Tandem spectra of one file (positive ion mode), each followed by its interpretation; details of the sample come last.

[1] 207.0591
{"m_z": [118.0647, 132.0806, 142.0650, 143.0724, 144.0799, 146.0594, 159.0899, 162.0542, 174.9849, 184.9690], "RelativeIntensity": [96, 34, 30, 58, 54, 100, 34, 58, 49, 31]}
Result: Reads as calcium adduct ion (CaC6H17NO2S+). Estimated probability 0.65. It comes off at 49 s.

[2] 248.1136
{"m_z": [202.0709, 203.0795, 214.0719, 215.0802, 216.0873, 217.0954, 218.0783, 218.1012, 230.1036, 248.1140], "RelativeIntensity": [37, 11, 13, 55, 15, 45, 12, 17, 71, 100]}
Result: C11H14N5O2+; most likely C11H13N5O2 as [M+H]+. No structure assigned. This scan alone may not settle the call. Estimated probability 0.72. It comes off at 54 s.
Assigned peaks: 248.1140 C11H14N5O2+ (precursor); 230.1036 C11H12N5O+; 218.0783 C10H10N4O2+•; 217.0954 C10H11N5O+•; 216.0873 C10H10N5O+; 215.0802 C10H9N5O+•; 214.0719 C10H8N5O+; 203.0795 C9H9N5O+•; 202.0709 C9H8N5O+
Ranked candidates for C11H13N5O2 [M+H]+: CC(CO)c1cn2c3nc[nH]c3c(=O)n(C)c2n1 (in silico), p=0.12; other, p=0.88

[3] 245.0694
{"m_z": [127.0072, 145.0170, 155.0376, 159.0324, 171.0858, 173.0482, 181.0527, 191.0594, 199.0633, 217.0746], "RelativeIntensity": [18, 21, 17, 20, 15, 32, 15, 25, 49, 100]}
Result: Reads as metal adduct ion. This scan alone may not settle the call. Estimated probability 0.83. It comes off at 55 s.

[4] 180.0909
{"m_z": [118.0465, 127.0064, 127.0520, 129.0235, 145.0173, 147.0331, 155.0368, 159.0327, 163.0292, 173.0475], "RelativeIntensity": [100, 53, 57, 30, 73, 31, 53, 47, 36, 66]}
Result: Reads as calcium adduct ion (CaC5H18NO3+). Estimated probability 0.52. It comes off at 58 s.

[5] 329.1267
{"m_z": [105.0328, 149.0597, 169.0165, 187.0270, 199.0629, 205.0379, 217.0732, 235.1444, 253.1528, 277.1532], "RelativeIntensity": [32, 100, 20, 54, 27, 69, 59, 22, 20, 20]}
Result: Reads as metal adduct ion. Estimated probability 0.60. It comes off at 62 s.

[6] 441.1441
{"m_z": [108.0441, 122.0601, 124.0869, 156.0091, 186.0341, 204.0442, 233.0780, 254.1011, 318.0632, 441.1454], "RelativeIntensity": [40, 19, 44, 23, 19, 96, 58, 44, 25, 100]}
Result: [M+H]+ of C18H24N4O7S, probably Cc1cc(C)nc(NS(=O)(=O)c2ccc(NC3OC(CO)C(O)C(O)C3O)cc2)n1. Estimated probability 0.70. It comes off at 64 s.
Assigned peaks: 441.1454 C18H25N4O7S+ (precursor); 318.0632 C12H16NO7S+; 233.0780 C8H13N2O6+; 124.0869 C6H10N3+; 122.0601 C7H8NO+; 108.0441 C6H6NO+
Ranked candidates for C18H24N4O7S [M+H]+: Cc1cc(C)nc(NS(=O)(=O)c2ccc(NC3OC(CO)C(O)C(O)C3O)cc2)n1, p=0.70; other, p=0.30

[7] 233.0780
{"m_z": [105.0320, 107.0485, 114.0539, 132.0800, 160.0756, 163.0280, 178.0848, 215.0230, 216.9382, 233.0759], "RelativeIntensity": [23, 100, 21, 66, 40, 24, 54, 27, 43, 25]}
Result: Best ion formula, uncertain: C11H14NaO4+. Another ion of the same compound would help confirm this. Some main peaks are unassigned, so the spectrum may be mixed. It comes off at 66 s.

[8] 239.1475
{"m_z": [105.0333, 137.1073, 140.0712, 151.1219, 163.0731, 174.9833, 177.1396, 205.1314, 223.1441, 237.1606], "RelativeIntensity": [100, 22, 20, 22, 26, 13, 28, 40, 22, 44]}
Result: No formula scored well. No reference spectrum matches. It comes off at 68 s.

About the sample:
Species: Homo sapiens
Acquired on: impact
Study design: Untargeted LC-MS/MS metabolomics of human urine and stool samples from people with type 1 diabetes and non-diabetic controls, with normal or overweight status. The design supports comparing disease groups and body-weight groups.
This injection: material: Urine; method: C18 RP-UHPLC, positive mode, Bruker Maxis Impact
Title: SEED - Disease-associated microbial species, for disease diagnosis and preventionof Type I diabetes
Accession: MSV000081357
